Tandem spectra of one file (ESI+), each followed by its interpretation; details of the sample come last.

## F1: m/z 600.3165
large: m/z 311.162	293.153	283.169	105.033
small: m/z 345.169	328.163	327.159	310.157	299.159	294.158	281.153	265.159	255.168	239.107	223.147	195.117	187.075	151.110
Ion C33H46NO9+, likely [M+NH4]+ of C33H42O9; structure open. A better scan would help confirm this. Elutes at 6.6 min.
Assigned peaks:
105.033 C7H5O+
151.110 C10H15O+
187.075 C12H11O2+
195.117 C15H15+
223.147 C17H19+
239.107 C16H15O2+
265.159 C19H21O+
281.153 C19H21O2+
283.169 C19H23O2+
293.153 C20H21O2+
310.157 C23H20N+
311.162 C20H23O3+
327.159 C20H23O4+
345.169 C20H25O5+

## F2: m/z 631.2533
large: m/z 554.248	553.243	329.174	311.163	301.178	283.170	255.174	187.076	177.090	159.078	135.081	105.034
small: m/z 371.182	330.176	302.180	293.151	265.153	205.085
Best ion formula, uncertain: C34H40NaO10+. Another ion of the same compound would help confirm this. Elutes at 6.6 min.
Assigned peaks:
105.034 C7H5O+
135.081 C9H11O+
159.078 C9H12NaO+
187.076 C12H11O2+
265.153 C17H22NaO+
283.170 C19H23O2+

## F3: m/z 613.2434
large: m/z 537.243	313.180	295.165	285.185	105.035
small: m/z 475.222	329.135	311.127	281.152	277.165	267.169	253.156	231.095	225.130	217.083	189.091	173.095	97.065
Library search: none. Tentative formulas, best first: C24H41N2O16+, score 0.14. Elutes at 6.7 min.

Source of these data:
Sample origin: Euphorbia cyparissias
Instrument: Maxis II q-TOF
Study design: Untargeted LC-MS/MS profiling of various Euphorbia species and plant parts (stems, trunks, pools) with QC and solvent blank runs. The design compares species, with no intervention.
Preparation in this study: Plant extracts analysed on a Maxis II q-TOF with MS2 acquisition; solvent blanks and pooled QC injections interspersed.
Dataset: Various plant parts
Keywords: Euphorbia, LC-MS
